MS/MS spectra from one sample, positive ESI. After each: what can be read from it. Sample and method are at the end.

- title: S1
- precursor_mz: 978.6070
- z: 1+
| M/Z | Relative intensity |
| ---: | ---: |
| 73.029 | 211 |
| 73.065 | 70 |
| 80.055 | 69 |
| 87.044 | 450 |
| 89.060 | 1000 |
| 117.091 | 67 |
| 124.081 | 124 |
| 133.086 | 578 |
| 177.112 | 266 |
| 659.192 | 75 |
By mass alone: 133.086 C6H13O3+, 89.060 C4H9O2+, 87.044 C4H7O2+, 73.065 C4H9O+, 73.029 C3H5O2+. Often a marker: 133.086 (polyethylene glycol unit), 89.060 (polyethylene glycol unit); isomers are possible.

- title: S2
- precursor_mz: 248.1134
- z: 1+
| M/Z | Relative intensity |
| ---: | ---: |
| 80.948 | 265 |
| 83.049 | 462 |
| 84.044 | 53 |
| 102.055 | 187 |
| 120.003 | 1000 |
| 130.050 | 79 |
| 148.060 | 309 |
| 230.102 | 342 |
C10H18NO6+; most likely C10H17NO6 as [M+H]+. No structure assigned. Class: Carboxylic acids and derivatives.
Annotated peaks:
- 83.049 C5H7O+
- 84.044 C4H6NO+
- 102.055 C4H8NO2+
- 130.050 C5H8NO3+
- 148.060 C5H10NO4+
- 230.102 C10H16NO5+ (H2O lost)
Possible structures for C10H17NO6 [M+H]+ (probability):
- 2-[(3-hydroxy-3-methylbutanoyl)amino]pentanedioic acid, CC(C)(O)CC(=O)NC(CCC(=O)O)C(=O)O: 15%
- 2-[(2-methylpropan-2-yl)oxycarbonylamino]pentanedioic acid, CC(C)(C)OC(=O)NC(CCC(=O)O)C(=O)O: 3%
- something else: 82%

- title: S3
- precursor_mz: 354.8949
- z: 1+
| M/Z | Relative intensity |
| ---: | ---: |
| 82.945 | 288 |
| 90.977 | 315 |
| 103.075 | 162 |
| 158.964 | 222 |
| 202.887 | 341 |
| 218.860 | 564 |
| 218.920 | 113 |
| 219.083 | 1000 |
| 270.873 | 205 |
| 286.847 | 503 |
Likely inorganic or metal-containing ion.

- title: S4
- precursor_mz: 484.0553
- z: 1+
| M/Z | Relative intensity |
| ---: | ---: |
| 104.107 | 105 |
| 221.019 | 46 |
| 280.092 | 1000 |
Ion formula probably C23H19ClN3O3S2+.
Annotated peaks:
- 221.019 C12H10ClS+
- 280.092 C18H16OS+•

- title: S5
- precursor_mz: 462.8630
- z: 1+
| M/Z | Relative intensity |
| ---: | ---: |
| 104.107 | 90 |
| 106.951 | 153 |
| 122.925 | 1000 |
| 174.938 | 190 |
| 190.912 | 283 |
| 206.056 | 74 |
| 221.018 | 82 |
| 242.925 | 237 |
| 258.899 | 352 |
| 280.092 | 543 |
Likely inorganic or metal-containing ion.

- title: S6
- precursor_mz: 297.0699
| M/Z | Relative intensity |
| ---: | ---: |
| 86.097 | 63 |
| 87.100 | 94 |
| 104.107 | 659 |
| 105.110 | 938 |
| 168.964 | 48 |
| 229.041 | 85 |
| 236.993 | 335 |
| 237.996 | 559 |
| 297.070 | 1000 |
Ion formula probably C8H20KNO6P+. What was isolated is the M+1 isotope of that ion.

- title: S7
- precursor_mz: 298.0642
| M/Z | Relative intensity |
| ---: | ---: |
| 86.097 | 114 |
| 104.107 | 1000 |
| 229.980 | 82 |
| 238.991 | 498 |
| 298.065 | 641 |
Precursor loses C3H9N to 238.991. By mass alone: 86.097 C5H12N+.

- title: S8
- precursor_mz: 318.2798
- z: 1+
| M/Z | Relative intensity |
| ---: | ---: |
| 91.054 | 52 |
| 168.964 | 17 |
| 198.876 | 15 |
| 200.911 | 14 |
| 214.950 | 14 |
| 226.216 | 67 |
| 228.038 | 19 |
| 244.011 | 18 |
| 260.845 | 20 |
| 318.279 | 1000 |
C21H36NO+; most likely C21H36NO as [M]+. No structure assigned.

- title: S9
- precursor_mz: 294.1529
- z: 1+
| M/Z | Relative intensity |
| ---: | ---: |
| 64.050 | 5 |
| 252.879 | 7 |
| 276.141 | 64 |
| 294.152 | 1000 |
Tentatively 1-(1-benzothiophen-5-yl)-2-[2-(diethylamino)ethoxy]ethanol, CCN(CC)CCOCC(O)c1ccc2sccc2c1 or a related isomer (C16H23NO2S, [M+H]+).
Annotated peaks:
- 276.141 C16H22NOS+ (H2O lost)
- 294.152 precursor
Possible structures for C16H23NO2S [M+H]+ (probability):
- 1-(1-benzothiophen-5-yl)-2-[2-(diethylamino)ethoxy]ethanol, CCN(CC)CCOCC(O)c1ccc2sccc2c1: 38%
- something else: 62%

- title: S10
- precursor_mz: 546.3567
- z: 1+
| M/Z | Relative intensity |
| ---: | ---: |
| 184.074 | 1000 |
A weak lead: LPC 20:3, C28H52NO7P, [M+H]+.
Annotated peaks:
- 184.074 C5H15NO4P+

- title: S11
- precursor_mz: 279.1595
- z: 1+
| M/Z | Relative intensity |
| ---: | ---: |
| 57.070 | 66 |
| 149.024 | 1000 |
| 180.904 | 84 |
Tentatively Dibutyl phthalate, CCCCOC(=O)c1ccccc1C(=O)OCCCC or a related isomer (C16H22O4, [M+H]+). Class: Benzene and substituted derivatives.
Annotated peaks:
- 57.070 C4H9+
- 149.024 C8H5O3+
Possible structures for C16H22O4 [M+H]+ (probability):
- Dibutyl phthalate, CCCCOC(=O)c1ccccc1C(=O)OCCCC: 67%
- Diisobutyl phthalate, CC(C)COC(=O)c1ccccc1C(=O)OCC(C)C: 9%
- something else: 24%

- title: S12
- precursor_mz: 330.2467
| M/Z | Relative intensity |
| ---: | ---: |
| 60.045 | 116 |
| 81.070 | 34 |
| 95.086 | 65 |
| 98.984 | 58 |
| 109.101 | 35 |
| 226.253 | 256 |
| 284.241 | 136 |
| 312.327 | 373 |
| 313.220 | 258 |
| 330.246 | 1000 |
C18H36NO2S+; most likely C18H35NO2S as [M+H]+. No structure assigned. Class: Carboxylic acids and derivatives.
Annotated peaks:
- 60.045 C2H6NO+
- 81.070 C6H9+
- 95.086 C7H11+
- 109.101 C8H13+
- 226.253 C15H32N+
- 284.241 C17H34NS+ (CH2O2 lost)
- 313.220 C18H33O2S+ (NH3 lost)
- 330.246 precursor
Possible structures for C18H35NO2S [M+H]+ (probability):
- CCCCCCCCCCCCCCC1NC(C(=O)O)CS1 (in silico): 22%
- something else: 78%

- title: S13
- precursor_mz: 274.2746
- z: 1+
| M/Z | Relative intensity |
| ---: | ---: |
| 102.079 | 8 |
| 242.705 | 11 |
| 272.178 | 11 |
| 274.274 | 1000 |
Composition C16H36NO2+; not identified further. A better scan would help confirm this.

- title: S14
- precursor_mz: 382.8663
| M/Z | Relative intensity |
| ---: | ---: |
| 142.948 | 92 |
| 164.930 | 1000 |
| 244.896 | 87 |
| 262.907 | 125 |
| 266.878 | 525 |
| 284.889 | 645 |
Likely inorganic or metal-containing ion.

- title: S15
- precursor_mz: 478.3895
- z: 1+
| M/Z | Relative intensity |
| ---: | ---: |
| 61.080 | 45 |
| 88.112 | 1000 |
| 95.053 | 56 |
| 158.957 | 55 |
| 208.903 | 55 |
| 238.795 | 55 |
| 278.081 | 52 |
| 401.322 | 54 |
Ion formula probably C29H52NO4+. Class: Steroids and steroid derivatives.
Annotated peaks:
- 88.112 C5H14N+

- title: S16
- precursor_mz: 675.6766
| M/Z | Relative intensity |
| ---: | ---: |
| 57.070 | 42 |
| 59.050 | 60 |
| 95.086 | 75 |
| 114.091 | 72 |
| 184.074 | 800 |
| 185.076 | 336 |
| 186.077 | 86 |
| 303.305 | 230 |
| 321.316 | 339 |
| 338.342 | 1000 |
Possibly a dimer of the ion at 338.342. By mass alone: 114.091 C6H12NO+, 95.086 C7H11+, 59.050 C3H7O+.

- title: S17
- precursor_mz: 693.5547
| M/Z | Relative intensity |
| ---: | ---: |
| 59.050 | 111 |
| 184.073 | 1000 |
Probably SM 32:0;O3, C37H77N2O7P, as [M+H]+.
Annotated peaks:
- 59.050 C3H7O+
- 184.073 C5H15NO4P+

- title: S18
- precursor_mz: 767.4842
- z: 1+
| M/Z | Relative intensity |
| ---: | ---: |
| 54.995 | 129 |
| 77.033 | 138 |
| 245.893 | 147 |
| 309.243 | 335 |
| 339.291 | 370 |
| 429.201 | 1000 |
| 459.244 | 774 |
C40H73NaO10P+; most likely C40H73O10P as [M+Na]+. No structure assigned.
Annotated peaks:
- 309.243 C19H33O3+
- 339.291 C21H39O3+
- 429.201 C19H35NaO7P+

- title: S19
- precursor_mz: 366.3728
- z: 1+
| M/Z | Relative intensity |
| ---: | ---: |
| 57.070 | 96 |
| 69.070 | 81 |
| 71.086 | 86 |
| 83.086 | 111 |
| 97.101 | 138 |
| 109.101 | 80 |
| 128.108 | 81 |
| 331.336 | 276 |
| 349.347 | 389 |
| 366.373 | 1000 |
A weak lead: FA 24:1 amide, C24H47NO, [M+H]+.
Annotated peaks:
- 57.070 C4H9+
- 69.070 C5H9+
- 71.086 C5H11+
- 83.086 C6H11+
- 97.101 C7H13+
- 109.101 C8H13+
- 128.108 C7H14NO+
- 331.336 C24H43+ (H2O + NH3 lost)
- 349.347 C24H45O+ (NH3 lost)
- 366.373 precursor

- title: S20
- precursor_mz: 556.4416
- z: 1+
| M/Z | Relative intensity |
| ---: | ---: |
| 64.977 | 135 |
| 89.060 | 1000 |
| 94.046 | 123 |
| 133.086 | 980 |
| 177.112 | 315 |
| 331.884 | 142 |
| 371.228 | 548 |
Likely Octaethylene glycol monododecyl ether, CCCCCCCCCCCCOCCOCCOCCOCCOCCOCCOCCOCCO or a close isomer (C28H58O9, [M+NH4]+).
Annotated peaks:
- 89.060 C4H9O2+
- 133.086 C6H13O3+
- 177.112 C8H17O4+
- 371.228 C16H35O9+
Possible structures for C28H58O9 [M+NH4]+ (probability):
- Octaethylene glycol monododecyl ether, CCCCCCCCCCCCOCCOCCOCCOCCOCCOCCOCCOCCO: 74%
- something else: 26%

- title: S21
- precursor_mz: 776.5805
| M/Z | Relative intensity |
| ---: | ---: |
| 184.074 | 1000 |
A weak lead: PC 34:1;O, C42H82NO9P, [M+H]+.
Annotated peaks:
- 184.074 C5H15NO4P+

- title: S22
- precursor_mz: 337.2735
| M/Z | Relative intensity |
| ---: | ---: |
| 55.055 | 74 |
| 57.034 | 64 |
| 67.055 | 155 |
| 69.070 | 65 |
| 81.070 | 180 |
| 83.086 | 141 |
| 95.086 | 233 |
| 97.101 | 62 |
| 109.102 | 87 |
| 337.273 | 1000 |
A weak lead: MG 18:2, C21H38O4, [M+H-H2O]+.
Annotated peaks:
- 55.055 C4H7+
- 57.034 C3H5O+
- 67.055 C5H7+
- 69.070 C5H9+
- 81.070 C6H9+
- 83.086 C6H11+
- 95.086 C7H11+
- 97.101 C7H13+
- 109.102 C8H13+
- 337.273 precursor

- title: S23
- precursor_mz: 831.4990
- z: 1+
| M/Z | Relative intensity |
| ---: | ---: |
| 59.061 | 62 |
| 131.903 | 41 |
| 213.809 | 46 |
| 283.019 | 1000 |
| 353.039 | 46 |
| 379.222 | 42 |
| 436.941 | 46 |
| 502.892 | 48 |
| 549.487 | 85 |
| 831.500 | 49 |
A weak lead: PI 32:1, C41H77O13P, [M+Na]+. A better scan would help confirm this.
Annotated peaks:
- 283.019 C6H13NaO9P+
- 379.222 C16H37NaO6P+
- 831.500 precursor

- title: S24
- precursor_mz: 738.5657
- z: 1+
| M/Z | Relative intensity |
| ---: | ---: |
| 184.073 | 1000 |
Tentative formulas, best first: C39H81NO9P+ 0.34.

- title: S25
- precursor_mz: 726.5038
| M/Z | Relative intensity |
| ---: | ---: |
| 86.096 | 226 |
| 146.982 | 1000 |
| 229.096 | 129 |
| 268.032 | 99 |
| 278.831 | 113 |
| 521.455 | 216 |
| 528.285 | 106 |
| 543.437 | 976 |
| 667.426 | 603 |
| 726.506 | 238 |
C38H74NNaO8P+; most likely C38H74NO8P as [M+Na]+. No structure assigned.
Annotated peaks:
- 86.096 C5H12N+
- 146.982 C2H5NaO4P+
- 229.096 C10H15NO5+•
- 543.437 C33H60NaO4+
- 726.506 precursor

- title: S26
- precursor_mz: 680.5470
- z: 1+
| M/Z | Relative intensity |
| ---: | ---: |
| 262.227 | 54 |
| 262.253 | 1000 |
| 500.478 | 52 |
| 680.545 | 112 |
A weak lead: HexCer 34:2;O2, C40H75NO8, [M+H-H2O]+. Another ion of the same compound would help confirm this.
Annotated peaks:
- 262.253 C18H32N+
- 680.545 precursor

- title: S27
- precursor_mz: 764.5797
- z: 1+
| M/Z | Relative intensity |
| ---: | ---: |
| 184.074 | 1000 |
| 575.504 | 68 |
Probably PS O-35:0, C41H82NO9P, as [M+H]+.
Annotated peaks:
- 184.074 C5H15NO4P+

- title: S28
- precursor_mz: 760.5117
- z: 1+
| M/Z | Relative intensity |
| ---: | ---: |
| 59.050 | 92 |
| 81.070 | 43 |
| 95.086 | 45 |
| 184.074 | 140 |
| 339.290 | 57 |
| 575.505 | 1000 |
Ion formula probably C38H76NNaO10P+. Another ion of the same compound would help confirm this.
Annotated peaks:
- 59.050 C3H7O+
- 81.070 C6H9+
- 95.086 C7H11+
- 339.290 C21H39O3+
- 575.505 C37H67O4+

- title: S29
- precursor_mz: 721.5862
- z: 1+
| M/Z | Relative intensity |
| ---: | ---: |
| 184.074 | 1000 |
Ion formula probably C39H82N2O7P+.
Annotated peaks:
- 184.074 C5H15NO4P+

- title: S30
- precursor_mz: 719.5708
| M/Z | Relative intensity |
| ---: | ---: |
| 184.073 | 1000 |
Probably SM 34:1;O3, C39H79N2O7P, as [M+H]+.
Annotated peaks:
- 184.073 C5H15NO4P+

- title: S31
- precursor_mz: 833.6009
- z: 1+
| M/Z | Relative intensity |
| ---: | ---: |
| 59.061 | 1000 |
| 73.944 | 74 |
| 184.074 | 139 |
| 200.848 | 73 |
Ion formula probably C44H86N2O10P+. Another ion of the same compound would help confirm this.
Annotated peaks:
- 59.061 C2H7N2+
- 184.074 C5H15NO4P+

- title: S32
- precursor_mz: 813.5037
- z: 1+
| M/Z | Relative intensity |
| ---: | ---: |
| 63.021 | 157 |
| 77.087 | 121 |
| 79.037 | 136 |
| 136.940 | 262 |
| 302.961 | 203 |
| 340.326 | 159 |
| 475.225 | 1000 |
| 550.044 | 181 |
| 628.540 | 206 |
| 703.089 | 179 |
Ion formula probably C42H79KO10P+. Another ion of the same compound would help confirm this.

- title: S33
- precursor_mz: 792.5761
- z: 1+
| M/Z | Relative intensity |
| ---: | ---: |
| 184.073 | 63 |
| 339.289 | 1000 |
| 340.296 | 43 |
Ion formula probably C42H83NO10P+. Class: Glycerophospholipids.
Annotated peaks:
- 184.073 C5H15NO4P+
- 339.289 C21H39O3+

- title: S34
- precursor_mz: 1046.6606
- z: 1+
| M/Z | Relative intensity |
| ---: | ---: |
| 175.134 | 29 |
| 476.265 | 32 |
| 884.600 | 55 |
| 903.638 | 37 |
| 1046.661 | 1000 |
C52H97NNaO18+; most likely C52H97NO18 as [M+Na]+. No structure assigned.
Annotated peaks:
- 476.265 C26H38NO7+
- 1046.661 precursor
Possible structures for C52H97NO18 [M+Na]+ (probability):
- CCCCCCCCCCCCCC=CC(O)C(COC1OC(CO)C(OC2OC(CO)C(OC3OC(CO)C(O)C(O)C3O)C(O)C2O)C(O)C1O)NC(=O)CCCCCCCCCCCCCCC: 30%
- iGb3Cer d18:0/16:1, CCCCCCCCCC=CCCCCC(=O)NC(COC1OC(CO)C(OC2OC(CO)C(O)C(OC3OC(CO)C(O)C(O)C3O)C2O)C(O)C1O)C(O)CCCCCCCCCCCCCCC: 8%
- iGb3Cer d18:1/16:0, CCCCCCCCCCCCCC=CC(O)C(COC1OC(CO)C(OC2OC(CO)C(O)C(OC3OC(CO)C(O)C(O)C3O)C2O)C(O)C1O)NC(=O)CCCCCCCCCCCCCCC: 6%
- something else: 56%

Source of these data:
Sample origin: Homo sapiens
Instrument: Thermo Q Exactive Orbitrap
Preparation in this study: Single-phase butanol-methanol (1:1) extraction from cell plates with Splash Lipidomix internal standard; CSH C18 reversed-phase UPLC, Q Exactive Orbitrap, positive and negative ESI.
Strain: LNCaP AI
Material: LNCaP AI cells
Method: positive polarity, reversed-phase C18
Extract: butanol-methanol (1:1)
Run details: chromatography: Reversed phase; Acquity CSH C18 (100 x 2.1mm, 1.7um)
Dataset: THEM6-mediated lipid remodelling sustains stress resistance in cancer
